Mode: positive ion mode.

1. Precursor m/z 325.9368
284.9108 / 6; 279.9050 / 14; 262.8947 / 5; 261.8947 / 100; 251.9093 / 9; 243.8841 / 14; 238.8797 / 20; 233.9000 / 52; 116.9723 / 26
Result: Likely inorganic or metal-containing ion. Retention time: 516 s.

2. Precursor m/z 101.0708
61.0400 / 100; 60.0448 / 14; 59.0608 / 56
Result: Best ion formula, uncertain: C4H9N2O+. Retention time: 513 s.
Fragment ions: 59.0608 C2H7N2+ (C2H2O lost) | 60.0448 C2H6NO+ (C2H3N lost)

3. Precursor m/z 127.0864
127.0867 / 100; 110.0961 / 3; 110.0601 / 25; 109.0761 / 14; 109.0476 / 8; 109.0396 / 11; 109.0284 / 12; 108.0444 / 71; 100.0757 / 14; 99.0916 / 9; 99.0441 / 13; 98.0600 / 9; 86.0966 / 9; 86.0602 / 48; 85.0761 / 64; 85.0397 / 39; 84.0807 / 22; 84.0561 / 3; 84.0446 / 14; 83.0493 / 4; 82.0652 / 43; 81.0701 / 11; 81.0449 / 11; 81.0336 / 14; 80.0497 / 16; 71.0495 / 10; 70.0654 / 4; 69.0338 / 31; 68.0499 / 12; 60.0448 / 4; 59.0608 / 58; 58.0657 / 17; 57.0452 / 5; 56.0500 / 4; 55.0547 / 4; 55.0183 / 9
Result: Ion formula C6H11N2O+; adduct and structure open. Retention time: 519 s.
Fragment ions: 55.0183 C3H3O+ (C3H8N2 lost) | 55.0547 C4H7+ (C2H4N2O lost) | 56.0500 C3H6N+ (C3H5NO lost) | 57.0452 C2H5N2+ (C4H6O lost) | 58.0657 C3H8N+ (C3H3NO lost) | 59.0608 C2H7N2+ (C4H4O lost) | 60.0448 C2H6NO+ (C4H5N lost) | 68.0499 C4H6N+ (C2H5NO lost) | 69.0338 C4H5O+ (C2H6N2 lost) | 70.0654 C4H8N+ (C2H3NO lost) | 71.0495 C4H7O+ (C2H4N2 lost) | 80.0497 C5H6N+ (CH5NO lost) | 81.0336 C5H5O+ (CH6N2 lost) | 81.0449 C4H5N2+ (C2H6O lost) | 82.0652 C5H8N+ (CH3NO lost) | 84.0446 C4H6NO+ (C2H5N lost) | 84.0807 C5H10N+ (HNCO lost) | 85.0397 C3H5N2O+ (C3H6 lost) | 85.0761 C4H9N2+ (C2H2O lost) | 86.0602 C4H8NO+ (C2H3N lost) | 98.0600 C5H8NO+ (CH3N lost) | 99.0916 C5H11N2+ (CO lost) | 100.0757 C5H10NO+ (HCN lost) | 109.0761 C6H9N2+ (H2O lost) | 110.0601 C6H8NO+ (NH3 lost) | 127.0867 precursor

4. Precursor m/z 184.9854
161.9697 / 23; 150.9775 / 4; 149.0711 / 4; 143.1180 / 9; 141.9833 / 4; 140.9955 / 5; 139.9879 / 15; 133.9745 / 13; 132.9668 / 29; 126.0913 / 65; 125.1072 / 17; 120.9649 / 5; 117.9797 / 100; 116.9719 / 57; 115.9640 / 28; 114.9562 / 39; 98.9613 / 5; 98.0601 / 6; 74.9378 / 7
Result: Likely inorganic or metal-containing ion. Retention time: 518 s.

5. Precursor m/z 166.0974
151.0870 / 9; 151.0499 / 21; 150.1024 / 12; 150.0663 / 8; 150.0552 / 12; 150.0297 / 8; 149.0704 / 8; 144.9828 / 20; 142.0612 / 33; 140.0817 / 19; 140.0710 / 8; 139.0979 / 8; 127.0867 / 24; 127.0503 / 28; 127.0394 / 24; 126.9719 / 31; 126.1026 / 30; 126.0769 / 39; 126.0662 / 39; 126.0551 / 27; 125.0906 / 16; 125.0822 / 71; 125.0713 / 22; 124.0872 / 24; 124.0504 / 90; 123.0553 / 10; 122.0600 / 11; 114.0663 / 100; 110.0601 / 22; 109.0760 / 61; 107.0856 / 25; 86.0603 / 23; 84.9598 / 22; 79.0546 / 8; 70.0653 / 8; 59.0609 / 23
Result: Best ion formula, uncertain: C8H12N3O+. Retention time: 514 s.
Fragment ions: 59.0609 C2H7N2+ | 70.0653 C4H8N+ (C4H4N2O lost) | 79.0546 C6H7+ (C2H5N3O lost) | 86.0603 C4H8NO+ (C4H4N2 lost) | 109.0760 C6H9N2+ (C2H3NO lost) | 110.0601 C6H8NO+ (C2H4N2 lost) | 114.0663 C4H8N3O+ (C4H4 lost) | 122.0600 C7H8NO+ (CH4N2 lost) | 123.0553 C6H7N2O+ (C2H5N lost) | 124.0504 C5H6N3O+ (C3H6 lost) | 124.0872 C6H10N3+ (C2H2O lost) | 125.0713 C6H9N2O+ (C2H3N lost) | 126.0662 C5H8N3O+ (C3H4 lost) | 127.0867 C6H11N2O+ (C2HN lost) | 140.0817 C6H10N3O+ (C2H2 lost) | 149.0704 C8H9N2O+ (NH3 lost) | 150.0663 C7H8N3O+ (CH4 lost)

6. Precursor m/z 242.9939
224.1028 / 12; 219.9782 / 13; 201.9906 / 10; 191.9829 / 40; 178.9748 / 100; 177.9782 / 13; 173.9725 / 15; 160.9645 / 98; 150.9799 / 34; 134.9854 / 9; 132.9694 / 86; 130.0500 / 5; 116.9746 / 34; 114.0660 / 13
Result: Likely inorganic or metal-containing ion. Retention time: 514 s.

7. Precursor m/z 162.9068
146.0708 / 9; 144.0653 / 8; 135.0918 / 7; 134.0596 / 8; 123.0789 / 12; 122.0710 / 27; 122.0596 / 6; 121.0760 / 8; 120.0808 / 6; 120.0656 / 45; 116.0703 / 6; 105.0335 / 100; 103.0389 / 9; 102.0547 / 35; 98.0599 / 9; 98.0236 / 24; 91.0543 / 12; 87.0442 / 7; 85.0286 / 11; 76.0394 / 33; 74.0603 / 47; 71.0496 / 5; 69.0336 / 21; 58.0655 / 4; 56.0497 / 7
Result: No formula scored well. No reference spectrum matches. Retention time: 510 s.

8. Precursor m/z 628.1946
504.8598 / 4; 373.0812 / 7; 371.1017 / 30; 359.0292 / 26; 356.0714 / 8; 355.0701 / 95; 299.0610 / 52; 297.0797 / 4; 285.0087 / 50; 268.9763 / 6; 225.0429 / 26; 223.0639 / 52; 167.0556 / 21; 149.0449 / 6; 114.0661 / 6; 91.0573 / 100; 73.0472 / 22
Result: Likely siloxane background ion. Retention time: 518 s.

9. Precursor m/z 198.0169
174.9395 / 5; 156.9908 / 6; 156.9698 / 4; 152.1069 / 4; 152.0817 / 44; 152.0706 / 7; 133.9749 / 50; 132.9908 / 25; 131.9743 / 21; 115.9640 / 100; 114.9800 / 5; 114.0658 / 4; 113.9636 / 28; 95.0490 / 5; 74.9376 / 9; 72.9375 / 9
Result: Likely inorganic or metal-containing ion. Retention time: 510 s.

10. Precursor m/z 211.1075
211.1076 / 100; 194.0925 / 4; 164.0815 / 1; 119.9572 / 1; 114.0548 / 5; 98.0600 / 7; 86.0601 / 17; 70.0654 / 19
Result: [M+H]+ of C10H14N2O3; a weak lead is Cyclic-Pro-hyp, O=C1C2CC(O)CN2C(=O)C2CCCN12 or something close to it. Class: Carboxylic acids and derivatives. Retention time: 511 s.
Ranked candidates for C10H14N2O3 [M+H]+: Cyclic-Pro-hyp, O=C1C2CC(O)CN2C(=O)C2CCCN12, p=0.61 | none of these, p=0.39
Fragment ions: 70.0654 C4H8N+ | 86.0601 C4H8NO+ | 98.0600 C5H8NO+ | 114.0548 C5H8NO2+ (C5H7NO lost) | 211.1076 precursor

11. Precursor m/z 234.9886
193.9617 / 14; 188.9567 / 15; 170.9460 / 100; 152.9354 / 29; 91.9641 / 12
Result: Likely inorganic or metal-containing ion. Retention time: 509 s.

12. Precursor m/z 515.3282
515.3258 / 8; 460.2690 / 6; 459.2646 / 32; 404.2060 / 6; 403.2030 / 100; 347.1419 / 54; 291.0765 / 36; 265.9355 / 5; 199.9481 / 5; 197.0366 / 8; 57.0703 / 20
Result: Likely formula C31H47O4P ([M+H]+, ion C31H48O4P+). Retention time: 519 s.
Fragment ions: 57.0703 C4H9+ | 197.0366 C9H10O3P+ | 347.1419 C19H24O4P+ | 403.2030 C23H32O4P+ | 459.2646 C27H40O4P+ (C4H8 lost) | 515.3258 precursor

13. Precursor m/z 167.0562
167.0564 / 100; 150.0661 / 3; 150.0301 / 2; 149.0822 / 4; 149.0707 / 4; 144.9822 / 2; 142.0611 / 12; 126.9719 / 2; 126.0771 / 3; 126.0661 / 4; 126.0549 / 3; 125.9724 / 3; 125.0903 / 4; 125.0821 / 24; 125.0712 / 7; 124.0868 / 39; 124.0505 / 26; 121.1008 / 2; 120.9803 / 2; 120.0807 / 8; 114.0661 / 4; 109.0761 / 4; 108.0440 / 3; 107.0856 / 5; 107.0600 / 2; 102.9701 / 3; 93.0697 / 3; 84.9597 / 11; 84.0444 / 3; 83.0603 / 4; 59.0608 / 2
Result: Likely formula C6H6N4O2 ([M+H]+, ion C6H7N4O2+). Retention time: 511 s.

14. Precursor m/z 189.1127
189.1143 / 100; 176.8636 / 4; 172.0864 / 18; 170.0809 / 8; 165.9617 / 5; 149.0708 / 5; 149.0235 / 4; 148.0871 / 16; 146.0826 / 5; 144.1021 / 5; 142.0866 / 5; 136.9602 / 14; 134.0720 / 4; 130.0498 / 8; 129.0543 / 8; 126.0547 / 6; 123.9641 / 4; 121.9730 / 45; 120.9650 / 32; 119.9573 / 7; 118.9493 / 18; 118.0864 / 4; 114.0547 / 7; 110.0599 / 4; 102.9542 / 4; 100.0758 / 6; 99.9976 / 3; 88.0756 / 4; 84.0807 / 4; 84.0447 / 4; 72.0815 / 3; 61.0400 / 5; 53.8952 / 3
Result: Likely inorganic or metal-containing ion. A better scan would help confirm this. Retention time: 512 s.

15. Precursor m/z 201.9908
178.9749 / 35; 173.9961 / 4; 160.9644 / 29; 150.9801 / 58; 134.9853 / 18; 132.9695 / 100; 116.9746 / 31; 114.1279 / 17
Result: Likely inorganic or metal-containing ion. Retention time: 521 s.

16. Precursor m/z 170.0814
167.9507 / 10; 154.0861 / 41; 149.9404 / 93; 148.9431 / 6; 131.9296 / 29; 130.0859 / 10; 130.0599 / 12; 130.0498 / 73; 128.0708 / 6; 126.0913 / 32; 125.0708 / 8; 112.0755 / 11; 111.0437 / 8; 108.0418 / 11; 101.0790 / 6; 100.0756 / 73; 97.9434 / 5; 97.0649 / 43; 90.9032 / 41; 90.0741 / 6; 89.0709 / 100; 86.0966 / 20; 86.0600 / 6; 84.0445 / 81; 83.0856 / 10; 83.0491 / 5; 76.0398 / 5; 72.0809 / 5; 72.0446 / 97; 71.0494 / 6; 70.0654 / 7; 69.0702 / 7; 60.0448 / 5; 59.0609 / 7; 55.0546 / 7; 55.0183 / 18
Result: Best ion formula, uncertain: C8H12NO3+. Retention time: 512 s.
Ranked candidates for C8H11NO3 [M+H]+: prop-2-enyl (2S)-5-oxopyrrolidine-2-carboxylate, C=CCOC(=O)C1CCC(=O)N1, p=0.11 | none of these, p=0.89
Fragment ions: 55.0183 C3H3O+ | 55.0546 C4H7+ | 60.0448 C2H6NO+ | 69.0702 C5H9+ | 70.0654 C4H8N+ | 71.0494 C4H7O+ (C4H5NO2 lost) | 72.0446 C3H6NO+ (C5H6O2 lost) | 72.0809 C4H10N+ (C4H2O3 lost) | 76.0398 C2H6NO2+ (C6H6O lost) | 83.0491 C5H7O+ (C3H5NO2 lost) | 83.0856 C6H11+ (C2HNO3 lost) | 84.0445 C4H6NO+ (C4H6O2 lost) | 86.0600 C4H8NO+ (C4H4O2 lost) | 86.0966 C5H12N+ (C3O3 lost) | 97.0649 C6H9O+ (C2H3NO2 lost) | 100.0756 C5H10NO+ (C3H2O2 lost) | 111.0437 C6H7O2+ (C2H5NO lost) | 112.0755 C6H10NO+ (C2H2O2 lost) | 126.0913 C7H12NO+ (CO2 lost) | 128.0708 C6H10NO2+ (C2H2O lost) | 130.0498 C5H8NO3+ (C3H4 lost)

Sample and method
Organism: Homo sapiens
MS platform: Q Exactive
Study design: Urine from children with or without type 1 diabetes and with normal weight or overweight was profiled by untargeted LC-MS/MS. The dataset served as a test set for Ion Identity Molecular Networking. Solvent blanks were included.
Sample: method: C18 RP-UHPLC, positive mode, Q Exactive; clinical group: no diabetes, overweight; material: urine
Title: IIN - Seed Urine Data
